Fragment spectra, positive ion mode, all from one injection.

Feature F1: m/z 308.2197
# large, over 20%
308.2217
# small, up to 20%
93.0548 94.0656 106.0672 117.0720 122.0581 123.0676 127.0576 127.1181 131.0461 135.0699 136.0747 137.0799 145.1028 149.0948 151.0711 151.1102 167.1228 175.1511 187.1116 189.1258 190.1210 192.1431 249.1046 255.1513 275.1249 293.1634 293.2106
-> Best ion formula, uncertain: C18H30NO3+. This scan alone may not settle the call. Observed at 3.6 min.

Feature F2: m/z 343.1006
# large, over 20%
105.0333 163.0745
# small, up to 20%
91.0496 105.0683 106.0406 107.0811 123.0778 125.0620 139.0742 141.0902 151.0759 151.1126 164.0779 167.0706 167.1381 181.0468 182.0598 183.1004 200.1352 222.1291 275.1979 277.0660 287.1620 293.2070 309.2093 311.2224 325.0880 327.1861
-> Best ion formula, uncertain: C15H19O9+. This spectrum alone may not be enough to confirm it. Estimated probability 0.52. Observed at 3.7 min.
Peak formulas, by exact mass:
105.0333 C7H5O+
105.0683 C8H9+
139.0742 C8H11O2+
151.0759 C9H11O2+
151.1126 C10H15O+
163.0745 C10H11O2+
167.0706 C9H11O3+
181.0468 C9H9O4+
183.1004 C10H15O3+
277.0660 C14H13O6+
325.0880 C15H17O8+
Structure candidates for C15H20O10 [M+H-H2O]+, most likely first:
COc1cc(C(=O)OCC2OC(O)C(O)C(O)C2O)cc(OC)c1O, p=0.19
Benzoic acid + 1O, 2MeO, O-Hex, COc1cc(C(=O)OC2OC(CO)C(O)C(O)C2O)cc(OC)c1O, p=0.04
other, p=0.77

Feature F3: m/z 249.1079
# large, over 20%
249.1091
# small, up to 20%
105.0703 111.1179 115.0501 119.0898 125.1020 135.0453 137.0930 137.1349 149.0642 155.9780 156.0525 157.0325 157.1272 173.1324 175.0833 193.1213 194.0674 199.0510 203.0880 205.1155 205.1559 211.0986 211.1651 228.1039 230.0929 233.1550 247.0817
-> Ion formula C12H18NaO4+; adduct and structure open. This ion alone may not settle the call. Observed at 3.6 min.

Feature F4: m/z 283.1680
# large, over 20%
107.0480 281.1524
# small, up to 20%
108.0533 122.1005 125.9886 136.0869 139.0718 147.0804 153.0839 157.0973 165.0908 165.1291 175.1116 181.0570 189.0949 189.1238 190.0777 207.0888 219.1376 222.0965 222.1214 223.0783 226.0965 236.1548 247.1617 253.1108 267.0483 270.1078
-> Best ion formula, uncertain: C19H23O2+. This scan alone may not settle the call. Observed at 3.6 min.

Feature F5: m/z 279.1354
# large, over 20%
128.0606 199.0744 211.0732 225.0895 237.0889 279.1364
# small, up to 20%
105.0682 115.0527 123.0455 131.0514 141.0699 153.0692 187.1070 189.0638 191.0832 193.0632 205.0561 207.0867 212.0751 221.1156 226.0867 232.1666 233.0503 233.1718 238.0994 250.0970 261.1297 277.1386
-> Best ion formula, uncertain: C19H19O2+. May be an in-source fragment. Estimated probability 0.72. Observed at 3.3 min.
Peak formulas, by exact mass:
105.0682 C8H9+
115.0527 C9H7+
141.0699 C11H9+
153.0692 C12H9+
191.0832 C15H11+
193.0632 C14H9O+
199.0744 C13H11O2+
211.0732 C14H11O2+
225.0895 C15H13O2+
237.0889 C16H13O2+
279.1364 precursor

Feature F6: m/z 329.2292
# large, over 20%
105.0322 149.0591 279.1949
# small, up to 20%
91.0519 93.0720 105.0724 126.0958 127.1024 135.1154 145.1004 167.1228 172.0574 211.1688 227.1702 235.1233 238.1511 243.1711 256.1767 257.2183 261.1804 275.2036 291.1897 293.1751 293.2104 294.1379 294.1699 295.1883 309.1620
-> Best ion formula, uncertain: C18H33O5+. This scan alone may not settle the call. Estimated probability 0.74. Observed at 3.7 min.
Peak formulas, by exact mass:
91.0519 C7H7+
105.0322 C7H5O+
135.1154 C10H15+
145.1004 C11H13+
149.0591 C9H9O2+
211.1688 C13H23O2+
243.1711 C17H23O+
261.1804 C17H25O2+
279.1949 C17H27O3+
293.2104 C18H29O3+
295.1883 C17H27O4+

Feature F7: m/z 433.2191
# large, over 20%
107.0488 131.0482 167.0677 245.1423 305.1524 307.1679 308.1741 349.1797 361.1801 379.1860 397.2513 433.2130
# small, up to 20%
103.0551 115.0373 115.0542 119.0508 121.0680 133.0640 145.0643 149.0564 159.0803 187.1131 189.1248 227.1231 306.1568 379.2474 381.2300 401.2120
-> Likely formula C24H32O7 ([M+H]+, ion C24H33O7+). This scan alone may not settle the call. Estimated probability 0.90. Observed at 3.6 min.
Peak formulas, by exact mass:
103.0551 C8H7+
107.0488 C7H7O+
115.0373 C5H7O3+
115.0542 C9H7+
131.0482 C9H7O+
133.0640 C9H9O+
145.0643 C10H9O+
159.0803 C11H11O+
167.0677 C9H11O3+
189.1248 C13H17O+
305.1524 C21H21O2+
307.1679 C21H23O2+
349.1797 C23H25O3+
361.1801 C24H25O3+
379.1860 C24H27O4+

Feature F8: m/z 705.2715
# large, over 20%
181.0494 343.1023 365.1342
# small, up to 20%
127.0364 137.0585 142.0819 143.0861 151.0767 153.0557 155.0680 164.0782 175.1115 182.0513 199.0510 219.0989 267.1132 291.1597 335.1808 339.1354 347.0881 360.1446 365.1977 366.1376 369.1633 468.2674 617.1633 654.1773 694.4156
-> Likely formula C35H44O15 ([M+H]+, ion C35H45O15+). This scan alone may not settle the call. Estimated probability 0.93. Observed at 3.4 min.
Peak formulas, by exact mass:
127.0364 C6H7O3+
137.0585 C8H9O2+
143.0861 C11H11+
155.0680 C8H11O3+
175.1115 C12H15O+
181.0494 C9H9O4+
219.0989 C13H15O3+
267.1132 C21H15+
291.1597 C17H23O4+
339.1354 C24H19O2+
343.1023 C15H19O9+
347.0881 C21H15O5+
365.1977 C20H29O6+
Structure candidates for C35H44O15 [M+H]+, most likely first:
COc1cc(CC(CO)C(CO)Cc2ccc(OC3OC(COC(=O)c4cc(OC)c(O)c(OC)c4)C(O)C(O)C3O)c(OC)c2)ccc1O (in silico), p=0.14
other, p=0.86

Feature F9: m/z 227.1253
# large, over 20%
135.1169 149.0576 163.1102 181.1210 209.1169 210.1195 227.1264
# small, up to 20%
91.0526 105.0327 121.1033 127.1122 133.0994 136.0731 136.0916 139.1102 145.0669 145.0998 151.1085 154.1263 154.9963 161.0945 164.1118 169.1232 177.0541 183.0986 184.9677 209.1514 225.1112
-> Likely formula C12H18O4 ([M+H]+, ion C12H19O4+). Estimated probability 0.89. Observed at 3.6 min.
Peak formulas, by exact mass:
91.0526 C7H7+
105.0327 C7H5O+
127.1122 C8H15O+
133.0994 C10H13+
135.1169 C10H15+
139.1102 C9H15O+
145.0998 C11H13+
149.0576 C9H9O2+
161.0945 C11H13O+
163.1102 C11H15O+
169.1232 C10H17O2+
181.1210 C11H17O2+
183.0986 C10H15O3+
209.1169 C12H17O3+
227.1264 precursor

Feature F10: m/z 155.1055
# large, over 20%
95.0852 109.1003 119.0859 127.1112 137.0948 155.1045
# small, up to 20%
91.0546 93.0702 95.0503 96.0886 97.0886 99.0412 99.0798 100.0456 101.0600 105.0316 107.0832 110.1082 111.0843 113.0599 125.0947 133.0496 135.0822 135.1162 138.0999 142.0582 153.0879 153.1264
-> Best ion formula, uncertain: C9H15O2+. This scan alone may not settle the call. Estimated probability 0.86. Observed at 3.5 min.
Peak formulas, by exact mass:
91.0546 C7H7+
93.0702 C7H9+
95.0503 C6H7O+
95.0852 C7H11+
99.0798 C6H11O+
101.0600 C5H9O2+
107.0832 C8H11+
109.1003 C8H13+
113.0599 C6H9O2+
119.0859 C9H11+
125.0947 C8H13O+
127.1112 C8H15O+
137.0948 C9H13O+
155.1045 precursor
Structure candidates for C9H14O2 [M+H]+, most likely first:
Octahydrocoumarin, trans-(-)-, O=C1CCC2CCCCC2O1, p=0.18
Boschnialactone, CC1CCC2CC(=O)OCC12, p=0.03
other, p=0.79

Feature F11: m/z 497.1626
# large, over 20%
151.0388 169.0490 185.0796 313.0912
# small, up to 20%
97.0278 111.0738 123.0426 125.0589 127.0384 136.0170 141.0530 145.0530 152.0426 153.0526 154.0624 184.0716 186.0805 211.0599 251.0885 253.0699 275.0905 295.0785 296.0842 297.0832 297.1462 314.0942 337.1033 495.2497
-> [M+H]+ of C23H28O12; a weak lead is COc1cc(C(=O)OCC2OC(Oc3cc(OC)c(OC)c(OC)c3)C(O)C(O)C2O)ccc1O or something close to it. Estimated probability 0.52. Observed at 3.3 min.
Peak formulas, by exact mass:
125.0589 C7H9O2+
151.0388 C8H7O3+
153.0526 C8H9O3+
169.0490 C8H9O4+
185.0796 C9H13O4+
295.0785 C14H15O7+
313.0912 C14H17O8+
337.1033 C20H17O5+
Structure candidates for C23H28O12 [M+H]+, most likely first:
COc1cc(C(=O)OCC2OC(Oc3cc(OC)c(OC)c(OC)c3)C(O)C(O)C2O)ccc1O, p=0.35
other, p=0.65

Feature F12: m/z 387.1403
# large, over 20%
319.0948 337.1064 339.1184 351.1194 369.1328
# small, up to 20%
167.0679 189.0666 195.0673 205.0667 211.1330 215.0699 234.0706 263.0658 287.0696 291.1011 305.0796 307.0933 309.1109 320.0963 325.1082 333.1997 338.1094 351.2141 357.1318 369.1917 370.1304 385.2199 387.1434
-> Best ion formula, uncertain: C21H23O7+. Estimated probability 0.56. Observed at 3.6 min.
Peak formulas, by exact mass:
167.0679 C9H11O3+
189.0666 C15H9+
215.0699 C13H11O3+
287.0696 C19H11O3+
291.1011 C19H15O3+
305.0796 C19H13O4+
307.0933 C19H15O4+
309.1109 C19H17O4+
319.0948 C20H15O4+
325.1082 C19H17O5+
337.1064 C20H17O5+
339.1184 C20H19O5+
351.1194 C21H19O5+
357.1318 C20H21O6+
369.1328 C21H21O6+
387.1434 precursor
Structure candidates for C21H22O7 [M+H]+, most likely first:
COc1cc(C2Oc3c(OC)cc(C=CC=O)cc3C2CO)cc(OC)c1O, p=0.28
other, p=0.72

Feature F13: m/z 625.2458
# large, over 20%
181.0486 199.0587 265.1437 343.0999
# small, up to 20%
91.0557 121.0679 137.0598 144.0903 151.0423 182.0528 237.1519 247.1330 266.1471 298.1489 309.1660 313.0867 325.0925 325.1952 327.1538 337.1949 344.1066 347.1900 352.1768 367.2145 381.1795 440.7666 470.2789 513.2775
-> Best ion formula, uncertain: C30H41O14+. Estimated probability 0.58. Observed at 3.3 min.
Peak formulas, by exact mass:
137.0598 C8H9O2+
181.0486 C9H9O4+
199.0587 C9H11O5+
247.1330 C15H19O3+
265.1437 C15H21O4+
309.1660 C17H25O5+
325.0925 C15H17O8+
327.1538 C20H23O4+
337.1949 C26H25+
343.0999 C15H19O9+
381.1795 C27H25O2+
Structure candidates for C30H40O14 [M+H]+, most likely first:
COc1cc(C(=O)OCC2OC(OC3CC4(C)COC(C)(C3)C4(O)C=CC(C)=CC(=O)O)C(O)C(O)C2O)cc(OC)c1O, p=0.38
other, p=0.62

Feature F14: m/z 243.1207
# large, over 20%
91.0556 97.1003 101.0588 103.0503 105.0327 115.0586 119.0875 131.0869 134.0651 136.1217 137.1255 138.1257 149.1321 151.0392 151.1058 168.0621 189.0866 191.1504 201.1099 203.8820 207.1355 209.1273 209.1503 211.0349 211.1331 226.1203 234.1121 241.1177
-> Best ion formula, uncertain: C12H19O5+. This scan alone may not settle the call. Observed at 3.5 min.

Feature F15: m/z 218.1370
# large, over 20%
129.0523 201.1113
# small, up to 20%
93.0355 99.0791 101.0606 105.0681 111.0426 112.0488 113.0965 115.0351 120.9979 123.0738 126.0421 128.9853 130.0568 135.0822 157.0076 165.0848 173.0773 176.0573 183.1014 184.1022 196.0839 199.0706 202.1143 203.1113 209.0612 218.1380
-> Likely formula C10H16O4 ([M+NH4]+, ion C10H20NO4+). This scan alone may not settle the call. Estimated probability 0.77. Observed at 3.4 min.
Peak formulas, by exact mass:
101.0606 C5H9O2+
111.0426 C6H7O2+
129.0523 C6H9O3+
183.1014 C10H15O3+
201.1113 C10H17O4+
218.1380 precursor
Structure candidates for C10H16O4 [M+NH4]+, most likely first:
1,6-dioxacyclododecane-7,12-dione, O=C1CCCCC(=O)OCCCCO1, p=0.12
2,2-dimethyl-1,4-dioxecane-5,10-dione, CC1(C)COC(=O)CCCCC(=O)O1, p=0.10
2,3-dimethyl-1,4-dioxecane-5,10-dione, CC1OC(=O)CCCCC(=O)OC1C, p=0.08
other, p=0.70

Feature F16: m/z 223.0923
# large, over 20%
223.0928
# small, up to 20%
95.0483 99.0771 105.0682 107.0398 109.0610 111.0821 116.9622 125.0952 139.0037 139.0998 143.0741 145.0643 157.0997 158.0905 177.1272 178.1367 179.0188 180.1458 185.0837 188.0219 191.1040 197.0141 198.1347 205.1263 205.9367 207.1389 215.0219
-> Best ion formula, uncertain: C10H16NaO4+. This ion alone may not settle the call. Observed at 3.4 min.

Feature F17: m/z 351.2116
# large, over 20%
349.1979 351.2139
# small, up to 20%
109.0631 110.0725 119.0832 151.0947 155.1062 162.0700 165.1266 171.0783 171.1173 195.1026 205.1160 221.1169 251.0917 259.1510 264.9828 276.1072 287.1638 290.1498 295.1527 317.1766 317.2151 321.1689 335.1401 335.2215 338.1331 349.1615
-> Best ion formula, uncertain: C18H32NaO5+. This ion alone may not settle the call. Observed at 3.7 min.

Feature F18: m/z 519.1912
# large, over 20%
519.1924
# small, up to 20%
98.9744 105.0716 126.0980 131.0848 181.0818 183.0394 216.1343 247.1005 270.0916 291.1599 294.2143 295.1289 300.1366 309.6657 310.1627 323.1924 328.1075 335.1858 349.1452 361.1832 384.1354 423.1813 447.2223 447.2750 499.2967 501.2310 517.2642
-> Best ion formula, uncertain: C23H32N2NaO10+. This ion alone may not settle the call. Estimated probability 0.63. Observed at 3.7 min.
Peak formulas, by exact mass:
131.0848 C10H11+
216.1343 C12H19NNaO+
519.1924 precursor

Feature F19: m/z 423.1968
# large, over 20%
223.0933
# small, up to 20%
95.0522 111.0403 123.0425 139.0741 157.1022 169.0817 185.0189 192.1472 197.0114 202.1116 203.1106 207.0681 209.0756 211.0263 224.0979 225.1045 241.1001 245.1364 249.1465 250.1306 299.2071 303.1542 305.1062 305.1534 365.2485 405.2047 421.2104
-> Best ion formula, uncertain: C20H32NaO8+. This scan alone may not settle the call. Estimated probability 0.68. Observed at 3.4 min.
Peak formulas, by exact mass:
111.0403 C4H8NaO2+
139.0741 C8H11O2+
169.0817 C7H14NaO3+
209.0756 C9H14NaO4+
305.1534 C12H26NaO7+

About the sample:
Organism or sample type: Homo sapiens
MS platform: maXis
Material: skin swab
Study: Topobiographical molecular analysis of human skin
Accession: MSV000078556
